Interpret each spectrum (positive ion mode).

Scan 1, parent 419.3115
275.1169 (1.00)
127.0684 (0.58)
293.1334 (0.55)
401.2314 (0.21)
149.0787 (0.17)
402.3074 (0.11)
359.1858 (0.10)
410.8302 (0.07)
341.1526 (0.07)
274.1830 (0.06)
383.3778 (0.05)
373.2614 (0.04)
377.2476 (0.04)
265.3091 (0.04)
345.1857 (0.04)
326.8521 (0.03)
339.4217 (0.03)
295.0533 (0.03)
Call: Ion formula probably C26H43O4+. A better scan would help confirm this. Much of the strong signal is not assigned to this ion. RT 942 s.

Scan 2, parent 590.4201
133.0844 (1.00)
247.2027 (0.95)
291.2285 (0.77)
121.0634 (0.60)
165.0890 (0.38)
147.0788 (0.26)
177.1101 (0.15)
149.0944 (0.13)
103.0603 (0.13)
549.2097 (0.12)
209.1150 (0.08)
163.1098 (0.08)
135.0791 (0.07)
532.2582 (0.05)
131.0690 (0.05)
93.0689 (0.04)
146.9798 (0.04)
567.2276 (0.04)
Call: Tentatively CCCCCCCCCc1ccc(OCCOCCOCCOCCOCCOCCOCCOCCO)cc1 or a related isomer (C31H56O9, [M+NH4]+). Confidence 0.52. RT 947 s.
Annotated peaks: 93.0689 = C7H9+; 121.0634 = C8H9O+; 131.0690 = C6H11O3+; 135.0791 = C9H11O+; 147.0788 = C10H11O+; 149.0944 = C10H13O+; 163.1098 = C11H15O+; 165.0890 = C10H13O2+; 209.1150 = C12H17O3+; 247.2027 = C17H27O+; 291.2285 = C19H31O2+
Possible structures for C31H56O9 [M+NH4]+ (probability): CCCCCCCCCc1ccc(OCCOCCOCCOCCOCCOCCOCCOCCO)cc1, p=0.33; CCC(C)CCC(CC)c1ccc(OCCOCCOCCOCCOCCOCCOCCOCCO)cc1, p=0.04; CCCCCCC(C)(C)c1ccc(OCCOCCOCCOCCOCCOCCOCCOCCO)cc1, p=0.04; CCCCC(CCCC)c1ccc(OCCOCCOCCOCCOCCOCCOCCOCCO)cc1, p=0.03; other, p=0.56

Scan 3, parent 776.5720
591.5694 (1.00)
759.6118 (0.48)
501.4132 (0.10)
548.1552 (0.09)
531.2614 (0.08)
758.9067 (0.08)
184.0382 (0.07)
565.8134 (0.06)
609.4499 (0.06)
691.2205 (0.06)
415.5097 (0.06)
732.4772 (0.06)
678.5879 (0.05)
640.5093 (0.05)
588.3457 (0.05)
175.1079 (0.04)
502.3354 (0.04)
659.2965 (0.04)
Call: Ion formula probably C42H83NO9P+. RT 949 s.

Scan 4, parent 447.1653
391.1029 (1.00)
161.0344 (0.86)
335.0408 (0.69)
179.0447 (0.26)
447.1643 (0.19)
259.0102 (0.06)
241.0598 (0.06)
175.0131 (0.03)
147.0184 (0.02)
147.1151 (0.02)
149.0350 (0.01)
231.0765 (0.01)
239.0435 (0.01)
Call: C21H27N4O5S+; most likely C21H26N4O5S as [M+H]+. No structure assigned. A better scan would help confirm this. Confidence 0.70. RT 952 s.
Annotated peaks: 259.0102 = C7H7N4O5S+; 335.0408 = C13H11N4O5S+; 391.1029 = C17H19N4O5S+ (loss of C4H8); 447.1643 = C21H27N4O5S+ precursor
Possible structures for C21H26N4O5S [M+H]+ (probability): Ersentilide, CS(=O)(=O)Nc1ccc(OCC(O)CNCCOc2ccc(-n3ccnc3)cc2)cc1, p=0.30; other, p=0.70

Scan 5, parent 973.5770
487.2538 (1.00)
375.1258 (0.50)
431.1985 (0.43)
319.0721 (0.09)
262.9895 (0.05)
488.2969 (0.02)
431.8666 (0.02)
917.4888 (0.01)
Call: Ion formula probably C58H87O8P2+. A better scan would help confirm this. Confidence 0.82. RT 957 s.
Annotated peaks: 487.2538 = C21H45O8P2+
Possible structures for C29H43O4P [2M+H]+ (probability): CC(C)(C)c1cc2c(c(C(C)(C)C)c1)OP(=O)(O)Oc1c(cc(C(C)(C)C)cc1C(C)(C)C)C2, p=0.30; other, p=0.70

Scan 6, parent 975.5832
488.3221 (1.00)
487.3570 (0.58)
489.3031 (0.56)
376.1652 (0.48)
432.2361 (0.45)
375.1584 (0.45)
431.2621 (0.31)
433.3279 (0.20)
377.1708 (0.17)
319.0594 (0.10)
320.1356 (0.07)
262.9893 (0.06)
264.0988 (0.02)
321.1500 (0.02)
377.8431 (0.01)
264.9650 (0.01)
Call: Ion formula probably C58H87O8P2+. The selected precursor is its M+2 isotope peak. RT 961 s.

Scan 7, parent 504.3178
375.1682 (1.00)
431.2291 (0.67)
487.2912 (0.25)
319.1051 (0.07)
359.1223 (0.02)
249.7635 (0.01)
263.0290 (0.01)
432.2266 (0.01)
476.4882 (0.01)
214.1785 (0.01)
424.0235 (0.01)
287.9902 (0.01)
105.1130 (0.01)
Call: C29H47NO4P+; most likely C29H43O4P as [M+NH4]+. No structure assigned. Confidence 0.73. RT 968 s.
Annotated peaks: 319.1051 = C17H20O4P+; 375.1682 = C21H28O4P+; 431.2291 = C25H36O4P+ (loss of C4H11N); 487.2912 = C29H44O4P+ (loss of NH3)
Possible structures for C29H43O4P [M+NH4]+ (probability): CC(C)(C)c1cc2c(c(C(C)(C)C)c1)OP(=O)(O)Oc1c(cc(C(C)(C)C)cc1C(C)(C)C)C2, p=0.52; other, p=0.48

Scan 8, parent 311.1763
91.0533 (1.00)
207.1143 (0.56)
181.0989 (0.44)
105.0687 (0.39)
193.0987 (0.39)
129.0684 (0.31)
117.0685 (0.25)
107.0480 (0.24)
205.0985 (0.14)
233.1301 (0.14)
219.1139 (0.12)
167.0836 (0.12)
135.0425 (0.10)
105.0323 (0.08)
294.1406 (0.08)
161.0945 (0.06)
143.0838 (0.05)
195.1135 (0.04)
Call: Ion formula probably C24H23+. Confidence 0.50. RT 994 s.
Annotated peaks: 91.0533 = C7H7+; 105.0687 = C8H9+; 117.0685 = C9H9+; 129.0684 = C10H9+; 143.0838 = C11H11+; 167.0836 = C13H11+; 181.0989 = C14H13+; 193.0987 = C15H13+; 205.0985 = C16H13+; 207.1143 = C16H15+; 219.1139 = C17H15+ (loss of C7H8); 233.1301 = C18H17+ (loss of C6H6)

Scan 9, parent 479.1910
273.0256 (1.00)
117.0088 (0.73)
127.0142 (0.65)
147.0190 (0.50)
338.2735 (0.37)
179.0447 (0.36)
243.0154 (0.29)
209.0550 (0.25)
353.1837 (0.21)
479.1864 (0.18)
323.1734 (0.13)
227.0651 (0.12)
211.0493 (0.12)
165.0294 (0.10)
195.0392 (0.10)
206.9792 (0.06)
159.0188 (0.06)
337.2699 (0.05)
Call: C21H37O8P2+; most likely C21H36O8P2 as [M+H]+. No structure assigned. Confidence 0.80. RT 996 s.
Annotated peaks: 127.0142 = C2H8O4P+; 147.0190 = C5H8O3P+; 159.0188 = C6H8O3P+; 165.0294 = C5H10O4P+; 179.0447 = C6H12O4P+; 195.0392 = C6H12O5P+; 206.9792 = C2H9O7P2+; 209.0550 = C7H14O5P+; 211.0493 = C10H12O3P+; 243.0154 = C6H13O6P2+; 273.0256 = C7H15O7P2+; 323.1734 = C18H28O3P+; 353.1837 = C19H30O4P+; 479.1864 = C21H37O8P2+ precursor
Possible structures for C21H36O8P2 [M+H]+ (probability): COP(=O)(OC)OCC1(CO)COP(Oc2ccc(C(C)(C)C)cc2C(C)(C)C)OC1 (in silico), p=0.13; other, p=0.87

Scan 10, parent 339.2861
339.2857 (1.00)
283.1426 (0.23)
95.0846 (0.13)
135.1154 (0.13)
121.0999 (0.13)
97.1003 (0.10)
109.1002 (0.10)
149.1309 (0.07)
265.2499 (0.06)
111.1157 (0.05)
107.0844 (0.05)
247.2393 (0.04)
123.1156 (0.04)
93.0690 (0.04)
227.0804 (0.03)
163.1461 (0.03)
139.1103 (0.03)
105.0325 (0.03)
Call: The ion is C21H39O3+. Confidence 1.00. RT 1001 s.
Annotated peaks: 93.0690 = C7H9+; 95.0846 = C7H11+; 97.1003 = C7H13+; 105.0325 = C7H5O+; 107.0844 = C8H11+; 109.1002 = C8H13+; 111.1157 = C8H15+; 121.0999 = C9H13+; 123.1156 = C9H15+; 135.1154 = C10H15+; 139.1103 = C9H15O+; 149.1309 = C11H17+; 163.1461 = C12H19+; 247.2393 = C18H31+ (loss of C3H8O3); 265.2499 = C18H33O+ (loss of C3H6O2); 339.2857 = C21H39O3+ precursor

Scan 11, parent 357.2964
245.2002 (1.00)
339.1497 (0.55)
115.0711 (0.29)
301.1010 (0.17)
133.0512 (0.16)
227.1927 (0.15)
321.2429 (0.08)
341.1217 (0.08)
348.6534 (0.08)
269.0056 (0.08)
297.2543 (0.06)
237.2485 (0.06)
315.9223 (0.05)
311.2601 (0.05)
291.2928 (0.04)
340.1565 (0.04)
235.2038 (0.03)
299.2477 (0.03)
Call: Ion formula probably C21H41O4+. A better scan would help confirm this. Much of the strong signal is not assigned to this ion. RT 1006 s.

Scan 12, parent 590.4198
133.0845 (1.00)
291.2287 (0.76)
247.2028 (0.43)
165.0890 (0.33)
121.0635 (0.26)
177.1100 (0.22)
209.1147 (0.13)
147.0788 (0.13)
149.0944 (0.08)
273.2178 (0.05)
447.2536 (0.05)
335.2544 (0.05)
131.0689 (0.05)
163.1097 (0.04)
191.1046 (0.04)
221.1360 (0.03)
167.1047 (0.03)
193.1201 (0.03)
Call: Tentatively CCCCCCCCCc1ccc(OCCOCCOCCOCCOCCOCCOCCOCCO)cc1 or a related isomer (C31H56O9, [M+NH4]+). Confidence 0.52. RT 1008 s.
Annotated peaks: 121.0635 = C8H9O+; 131.0689 = C6H11O3+; 147.0788 = C10H11O+; 149.0944 = C10H13O+; 163.1097 = C11H15O+; 165.0890 = C10H13O2+; 191.1046 = C12H15O2+; 209.1147 = C12H17O3+; 247.2028 = C17H27O+; 273.2178 = C19H29O+; 291.2287 = C19H31O2+; 447.2536 = C22H39O9+
Possible structures for C31H56O9 [M+NH4]+ (probability): CCCCCCCCCc1ccc(OCCOCCOCCOCCOCCOCCOCCOCCO)cc1, p=0.32; CCCCCCC(C)(C)c1ccc(OCCOCCOCCOCCOCCOCCOCCOCCO)cc1, p=0.06; CCC(C)CCC(CC)c1ccc(OCCOCCOCCOCCOCCOCCOCCOCCO)cc1, p=0.04; CCCCC(CCCC)c1ccc(OCCOCCOCCOCCOCCOCCOCCOCCO)cc1, p=0.04; CCCCCC(C)(CC)c1ccc(OCCOCCOCCOCCOCCOCCOCCOCCO)cc1, p=0.03; other, p=0.51

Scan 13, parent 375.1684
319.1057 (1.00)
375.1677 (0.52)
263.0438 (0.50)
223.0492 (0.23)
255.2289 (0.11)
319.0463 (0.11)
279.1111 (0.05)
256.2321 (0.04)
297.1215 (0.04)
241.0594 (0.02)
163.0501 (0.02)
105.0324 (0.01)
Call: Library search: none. Candidate ion formulas, none certain: C21H28O4P+ (score 0.71, explains 78%); C26H24NaO+ (score 0.13, explains 78%). If right, neutral C21H27O4P, [M+H]+. Assuming C21H28O4P+: fragment formulas: 319.1057 C17H20O4P+, 279.1111 C15H20O3P+, 263.0438 C13H12O4P+, 223.0492 C11H12O3P+. Mass differences fit C4H8 to 319.1057. RT 1009 s.

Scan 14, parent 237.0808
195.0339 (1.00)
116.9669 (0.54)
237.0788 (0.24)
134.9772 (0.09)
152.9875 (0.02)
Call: Reads as calcium adduct ion (CaC8H21O3S+). Confidence 0.93. RT 1014 s.

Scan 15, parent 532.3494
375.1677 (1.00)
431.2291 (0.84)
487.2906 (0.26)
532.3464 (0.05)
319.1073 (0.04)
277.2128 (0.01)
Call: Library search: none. Candidate ion formulas, none certain: C31H51NO4P+ (score 0.68, explains 93%). If right, neutral C31H50NO4P, [M+H]+. Assuming C31H51NO4P+: main product ions: 487.2906 C29H44O4P+, 431.2291 C25H36O4P+, 375.1677 C21H28O4P+. Mass differences fit C2H7N to 487.2906. RT 1018 s.

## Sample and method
Species: Homo sapiens
MS platform: LTQ Orbitrap Velos
Study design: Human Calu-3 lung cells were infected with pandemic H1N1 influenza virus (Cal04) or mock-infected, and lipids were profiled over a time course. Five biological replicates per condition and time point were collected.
Sample: method: lipidomics LC-MS/MS, positive mode, C18 column, LTQ Orbitrap Velos; extract: MPLEx chloroform/methanol, organic phase (lipids); time: 24 h; strain: Calu-3; treatment: pandemic H1N1 influenza virus (Cal04); material: cultured lung cells, lipid extract
Project: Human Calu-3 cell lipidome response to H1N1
